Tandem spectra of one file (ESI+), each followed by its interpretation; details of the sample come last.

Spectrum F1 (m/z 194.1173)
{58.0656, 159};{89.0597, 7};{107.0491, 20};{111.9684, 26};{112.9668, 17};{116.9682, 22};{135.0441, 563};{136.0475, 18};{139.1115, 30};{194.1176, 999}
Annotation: Tentatively (4-carboxyphenyl)methyl-trimethylazanium, C[N+](C)(C)Cc1ccc(C(=O)O)cc1 (C11H16NO2, [M]+). Observed at 361 s.
Ranked candidates for C11H16NO2 [M]+: (4-carboxyphenyl)methyl-trimethylazanium, C[N+](C)(C)Cc1ccc(C(=O)O)cc1 (0.58) | (3-carboxyphenyl)methyl-trimethylazanium, C[N+](C)(C)Cc1cccc(C(=O)O)c1 (0.06) | not listed (0.36)
Peaks: 58.0656 C3H8N+ | 135.0441 C8H7O2+ (C3H9N lost) | 139.1115 C9H15O+ (C2HNO lost) | 194.1176 C11H16NO2+ precursor

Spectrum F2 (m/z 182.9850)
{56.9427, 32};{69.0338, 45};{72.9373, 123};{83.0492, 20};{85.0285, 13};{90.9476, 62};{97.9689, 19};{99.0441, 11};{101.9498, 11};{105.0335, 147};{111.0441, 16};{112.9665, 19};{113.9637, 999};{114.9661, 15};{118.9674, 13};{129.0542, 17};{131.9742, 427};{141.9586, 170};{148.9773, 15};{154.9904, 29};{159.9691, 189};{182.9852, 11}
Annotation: Likely inorganic or metal-containing ion. Observed at 358 s.

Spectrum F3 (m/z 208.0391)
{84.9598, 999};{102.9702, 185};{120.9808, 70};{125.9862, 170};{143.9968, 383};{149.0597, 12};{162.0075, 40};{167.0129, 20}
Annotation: Probably not a sample metabolite as such: calcium adduct ion, CaC7H10N3O2+. Observed at 363 s.

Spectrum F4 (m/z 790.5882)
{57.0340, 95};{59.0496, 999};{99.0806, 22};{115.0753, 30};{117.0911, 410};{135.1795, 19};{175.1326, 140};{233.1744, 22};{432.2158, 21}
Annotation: [M+NH4]+ of C39H80O14, probably CC(O)COC(C)COC(C)COC(C)COC(C)COC(C)COC(C)COC(C)COC(C)COC(C)COC(C)COC(C)COC(C)CO. Likely class: Organooxygen compounds. Observed at 369 s.
Ranked candidates for C39H80O14 [M+NH4]+: CC(O)COC(C)COC(C)COC(C)COC(C)COC(C)COC(C)COC(C)COC(C)COC(C)COC(C)COC(C)COC(C)CO (0.77) | not listed (0.23)
Peaks: 57.0340 C3H5O+ | 59.0496 C3H7O+ | 117.0911 C6H13O2+ | 175.1326 C9H19O3+

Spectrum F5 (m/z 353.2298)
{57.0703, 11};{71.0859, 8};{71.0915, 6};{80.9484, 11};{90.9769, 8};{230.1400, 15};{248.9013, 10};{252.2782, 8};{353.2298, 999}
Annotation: Ion formula C18H34NaO5+; adduct and structure open. This ion alone may not settle the call. Observed at 364 s.

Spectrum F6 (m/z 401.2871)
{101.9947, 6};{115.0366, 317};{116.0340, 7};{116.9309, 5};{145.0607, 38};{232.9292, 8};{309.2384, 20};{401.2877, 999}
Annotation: Best ion formula, uncertain: C20H42NaO6+. This scan alone may not settle the call. Observed at 362 s.
Peaks: 115.0366 C3H8NaO3+ | 401.2877 C20H42NaO6+ precursor

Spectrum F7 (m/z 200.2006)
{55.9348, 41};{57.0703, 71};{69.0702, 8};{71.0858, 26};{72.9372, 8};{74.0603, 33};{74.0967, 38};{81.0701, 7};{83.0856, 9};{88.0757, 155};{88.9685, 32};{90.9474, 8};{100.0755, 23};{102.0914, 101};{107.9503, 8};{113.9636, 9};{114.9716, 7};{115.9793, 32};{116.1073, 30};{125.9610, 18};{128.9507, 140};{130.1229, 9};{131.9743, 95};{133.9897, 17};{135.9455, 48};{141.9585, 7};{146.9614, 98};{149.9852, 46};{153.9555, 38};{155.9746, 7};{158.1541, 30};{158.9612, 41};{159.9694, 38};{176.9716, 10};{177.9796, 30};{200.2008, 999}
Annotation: Tentatively Dodecanamide, CCCCCCCCCCCC(N)=O or a related isomer (C12H25NO, [M+H]+). Observed at 359 s.

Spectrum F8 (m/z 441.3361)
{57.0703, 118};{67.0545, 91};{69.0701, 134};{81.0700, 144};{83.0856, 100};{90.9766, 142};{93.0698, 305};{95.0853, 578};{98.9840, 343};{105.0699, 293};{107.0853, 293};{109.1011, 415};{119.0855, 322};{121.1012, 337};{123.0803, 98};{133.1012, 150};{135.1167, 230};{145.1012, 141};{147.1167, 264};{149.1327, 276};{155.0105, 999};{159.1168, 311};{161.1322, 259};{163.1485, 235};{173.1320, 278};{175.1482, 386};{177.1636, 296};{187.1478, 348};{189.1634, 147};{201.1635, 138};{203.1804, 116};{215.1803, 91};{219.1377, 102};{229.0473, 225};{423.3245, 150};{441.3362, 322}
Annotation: Ion formula C29H45O3+; adduct and structure open. Observed at 359 s.
Peaks: 57.0703 C4H9+ | 67.0545 C5H7+ | 69.0701 C5H9+ | 81.0700 C6H9+ | 83.0856 C6H11+ | 93.0698 C7H9+ | 95.0853 C7H11+ | 105.0699 C8H9+ | 107.0853 C8H11+ | 109.1011 C8H13+ | 119.0855 C9H11+ | 121.1012 C9H13+ | 123.0803 C8H11O+ | 133.1012 C10H13+ | 135.1167 C10H15+ | 145.1012 C11H13+ | 147.1167 C11H15+ | 149.1327 C11H17+ | 159.1168 C12H15+ | 161.1322 C12H17+ | 163.1485 C12H19+ | 173.1320 C13H17+ | 175.1482 C13H19+ | 177.1636 C13H21+ | 187.1478 C14H19+ | 189.1634 C14H21+ | 201.1635 C15H21+ | 203.1804 C15H23+ | 215.1803 C16H23+ | 219.1377 C14H19O2+ | 423.3245 C29H43O2+ (H2O lost) | 441.3362 C29H45O3+ precursor

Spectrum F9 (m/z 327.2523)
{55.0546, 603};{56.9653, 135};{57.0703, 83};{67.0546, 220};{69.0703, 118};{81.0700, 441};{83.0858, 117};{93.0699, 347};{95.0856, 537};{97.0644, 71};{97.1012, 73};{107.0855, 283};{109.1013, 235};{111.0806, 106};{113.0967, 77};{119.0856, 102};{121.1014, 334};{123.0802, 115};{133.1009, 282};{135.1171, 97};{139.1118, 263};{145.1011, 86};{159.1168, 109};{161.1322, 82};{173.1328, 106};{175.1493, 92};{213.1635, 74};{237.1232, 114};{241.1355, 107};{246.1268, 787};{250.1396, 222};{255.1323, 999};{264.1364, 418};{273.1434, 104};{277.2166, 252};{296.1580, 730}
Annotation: Ion C19H35O4+, likely [M+H]+ of C19H34O4; structure open. Observed at 368 s.
Peaks: 55.0546 C4H7+ | 57.0703 C4H9+ | 67.0546 C5H7+ | 69.0703 C5H9+ | 81.0700 C6H9+ | 83.0858 C6H11+ | 93.0699 C7H9+ | 95.0856 C7H11+ | 97.0644 C6H9O+ | 97.1012 C7H13+ | 107.0855 C8H11+ | 109.1013 C8H13+ | 111.0806 C7H11O+ | 113.0967 C7H13O+ | 119.0856 C9H11+ | 121.1014 C9H13+ | 123.0802 C8H11O+ | 133.1009 C10H13+ | 135.1171 C10H15+ | 139.1118 C9H15O+ | 145.1011 C11H13+ | 159.1168 C12H15+ | 161.1322 C12H17+ | 173.1328 C13H17+ | 213.1635 C16H21+ | 277.2166 C18H29O2+ (CH6O2 lost)

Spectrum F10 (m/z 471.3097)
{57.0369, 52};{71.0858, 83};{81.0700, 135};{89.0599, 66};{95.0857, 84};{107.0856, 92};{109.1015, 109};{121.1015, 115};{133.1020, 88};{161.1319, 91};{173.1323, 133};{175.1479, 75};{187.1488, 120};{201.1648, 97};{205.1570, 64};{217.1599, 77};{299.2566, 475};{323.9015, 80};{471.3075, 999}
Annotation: Candidate ion formulas, none certain: C29H43O5+, score 0.89. Assuming C29H43O5+: fragments: 299.2566 C18H35O3+, 201.1648 C15H21+, 187.1488 C14H19+, 175.1479 C13H19+, 173.1323 C13H17+, 161.1319 C12H17+, 133.1020 C10H13+, 121.1015 C9H13+, 109.1015 C8H13+, 107.0856 C8H11+, 95.0857 C7H11+, 81.0700 C6H9+, 71.0858 C5H11+. Observed at 354 s.

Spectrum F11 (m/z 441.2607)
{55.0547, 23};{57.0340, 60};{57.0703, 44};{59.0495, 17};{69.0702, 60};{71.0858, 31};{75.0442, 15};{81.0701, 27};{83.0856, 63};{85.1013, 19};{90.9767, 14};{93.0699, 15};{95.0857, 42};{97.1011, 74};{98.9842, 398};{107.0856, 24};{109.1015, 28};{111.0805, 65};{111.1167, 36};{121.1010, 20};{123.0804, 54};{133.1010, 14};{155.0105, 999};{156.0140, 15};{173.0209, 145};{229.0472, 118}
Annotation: Tentatively the lipid LPG O-14:1 (C20H41O8P, [M+H]+). Observed at 355 s.
Peaks: 57.0340 C3H5O+ | 57.0703 C4H9+ | 69.0702 C5H9+ | 83.0856 C6H11+ | 95.0857 C7H11+ | 97.1011 C7H13+ | 98.9842 H4O4P+ | 111.0805 C7H11O+ | 123.0804 C8H11O+ | 155.0105 C3H8O5P+ | 173.0209 C3H10O6P+ | 229.0472 C6H14O7P+

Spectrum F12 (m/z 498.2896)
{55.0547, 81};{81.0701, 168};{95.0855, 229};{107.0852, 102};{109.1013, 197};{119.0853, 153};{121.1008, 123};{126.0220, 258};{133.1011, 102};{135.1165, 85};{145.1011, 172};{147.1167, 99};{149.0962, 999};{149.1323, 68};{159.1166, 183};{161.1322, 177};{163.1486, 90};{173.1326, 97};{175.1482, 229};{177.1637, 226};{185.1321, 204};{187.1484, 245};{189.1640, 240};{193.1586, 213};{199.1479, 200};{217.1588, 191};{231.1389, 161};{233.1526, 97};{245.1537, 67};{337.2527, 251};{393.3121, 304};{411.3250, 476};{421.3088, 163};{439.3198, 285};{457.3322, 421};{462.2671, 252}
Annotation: Best ion formula, uncertain: C26H44NO6S+. Likely class: Steroids and steroid derivatives. Observed at 369 s.
Peaks: 55.0547 C4H7+ | 81.0701 C6H9+ | 95.0855 C7H11+ | 107.0852 C8H11+ | 109.1013 C8H13+ | 119.0853 C9H11+ | 121.1008 C9H13+ | 126.0220 C2H8NO3S+ | 133.1011 C10H13+ | 135.1165 C10H15+ | 145.1011 C11H13+ | 147.1167 C11H15+ | 149.0962 C10H13O+ | 149.1323 C11H17+ | 159.1166 C12H15+ | 161.1322 C12H17+ | 163.1486 C12H19+ | 173.1326 C13H17+ | 175.1482 C13H19+ | 177.1637 C13H21+ | 185.1321 C14H17+ | 187.1484 C14H19+ | 189.1640 C14H21+ | 193.1586 C13H21O+ | 199.1479 C15H19+ | 217.1588 C15H21O+ | 231.1389 C15H19O2+ | 233.1526 C15H21O2+ | 245.1537 C16H21O2+ | 337.2527 C24H33O+ | 462.2671 C26H40NO4S+ (2 H2O lost)

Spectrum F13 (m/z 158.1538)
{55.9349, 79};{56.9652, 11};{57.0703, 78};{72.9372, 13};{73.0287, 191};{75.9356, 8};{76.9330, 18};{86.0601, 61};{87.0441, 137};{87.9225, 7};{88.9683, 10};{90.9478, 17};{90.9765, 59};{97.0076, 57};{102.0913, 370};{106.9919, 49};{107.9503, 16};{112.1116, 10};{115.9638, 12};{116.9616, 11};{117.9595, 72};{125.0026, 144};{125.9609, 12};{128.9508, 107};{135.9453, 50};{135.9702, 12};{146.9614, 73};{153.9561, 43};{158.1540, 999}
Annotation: Ion C9H20NO+, likely [M+H]+ of C9H19NO; structure open. Observed at 354 s.

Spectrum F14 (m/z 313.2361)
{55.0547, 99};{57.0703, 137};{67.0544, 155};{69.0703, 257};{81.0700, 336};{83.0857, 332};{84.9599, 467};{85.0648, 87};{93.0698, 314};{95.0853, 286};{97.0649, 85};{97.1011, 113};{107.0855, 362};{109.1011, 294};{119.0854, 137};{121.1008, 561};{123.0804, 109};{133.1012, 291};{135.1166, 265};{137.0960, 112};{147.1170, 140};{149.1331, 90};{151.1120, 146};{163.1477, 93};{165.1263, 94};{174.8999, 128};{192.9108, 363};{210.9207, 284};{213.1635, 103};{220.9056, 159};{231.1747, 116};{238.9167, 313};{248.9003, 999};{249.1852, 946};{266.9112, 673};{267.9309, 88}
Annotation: Best ion formula, uncertain: C18H33O4+. This ion alone may not settle the call. Observed at 364 s.
Peaks: 55.0547 C4H7+ | 57.0703 C4H9+ | 67.0544 C5H7+ | 69.0703 C5H9+ | 81.0700 C6H9+ | 83.0857 C6H11+ | 85.0648 C5H9O+ | 93.0698 C7H9+ | 95.0853 C7H11+ | 97.0649 C6H9O+ | 97.1011 C7H13+ | 107.0855 C8H11+ | 109.1011 C8H13+ | 119.0854 C9H11+ | 121.1008 C9H13+ | 123.0804 C8H11O+ | 133.1012 C10H13+ | 135.1166 C10H15+ | 137.0960 C9H13O+ | 147.1170 C11H15+ | 149.1331 C11H17+ | 151.1120 C10H15O+ | 163.1477 C12H19+ | 213.1635 C16H21+ | 231.1747 C16H23O+ (C2H10O3 lost) | 249.1852 C16H25O2+ (C2H8O2 lost)

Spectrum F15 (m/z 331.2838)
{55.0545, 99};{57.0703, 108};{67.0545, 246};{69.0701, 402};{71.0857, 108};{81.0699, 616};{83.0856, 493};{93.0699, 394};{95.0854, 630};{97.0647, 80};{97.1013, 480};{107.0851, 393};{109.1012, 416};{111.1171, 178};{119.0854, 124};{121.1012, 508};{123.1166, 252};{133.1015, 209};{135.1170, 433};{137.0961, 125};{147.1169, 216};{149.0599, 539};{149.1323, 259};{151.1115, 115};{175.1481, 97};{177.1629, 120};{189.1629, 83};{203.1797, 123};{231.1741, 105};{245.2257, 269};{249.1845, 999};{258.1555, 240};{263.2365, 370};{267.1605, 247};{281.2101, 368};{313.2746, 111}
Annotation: Ion C19H39O4+, likely [M+H]+ of C19H38O4; structure open. Likely class: Fatty Acyls. Observed at 362 s.
Ranked candidates for C19H38O4 [M+H]+: methyl 10,18-dihydroxyoctadecanoate, COC(=O)CCCCCCCCC(O)CCCCCCCCO (0.19) | methyl 9,18-dihydroxyoctadecanoate, COC(=O)CCCCCCCC(O)CCCCCCCCCO (0.14) | methyl 9,10-dihydroxyoctadecanoate, CCCCCCCCC(O)C(O)CCCCCCCC(=O)OC (0.04) | not listed (0.63)
Peaks: 55.0545 C4H7+ | 57.0703 C4H9+ | 67.0545 C5H7+ | 69.0701 C5H9+ | 71.0857 C5H11+ | 81.0699 C6H9+ | 83.0856 C6H11+ | 93.0699 C7H9+ | 95.0854 C7H11+ | 97.0647 C6H9O+ | 97.1013 C7H13+ | 107.0851 C8H11+ | 109.1012 C8H13+ | 111.1171 C8H15+ | 119.0854 C9H11+ | 121.1012 C9H13+ | 123.1166 C9H15+ | 133.1015 C10H13+ | 135.1170 C10H15+ | 137.0961 C9H13O+ | 147.1169 C11H15+ | 149.1323 C11H17+ | 151.1115 C10H15O+ | 175.1481 C13H19+ | 177.1629 C13H21+ | 245.2257 C18H29+ (CH10O4 lost) | 263.2365 C18H31O+ (CH8O3 lost) | 313.2746 C19H37O3+ (H2O lost)

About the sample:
Sample origin: Mus musculus
Acquired on: Q Exactive
Preparation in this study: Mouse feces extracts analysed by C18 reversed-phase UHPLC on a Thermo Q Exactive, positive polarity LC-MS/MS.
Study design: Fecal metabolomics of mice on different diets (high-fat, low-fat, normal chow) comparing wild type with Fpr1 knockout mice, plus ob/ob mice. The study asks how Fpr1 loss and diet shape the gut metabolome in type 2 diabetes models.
Genotype: wild type
Medium: normal chow diet
Material: feces
Dataset: SEED - Fpr1
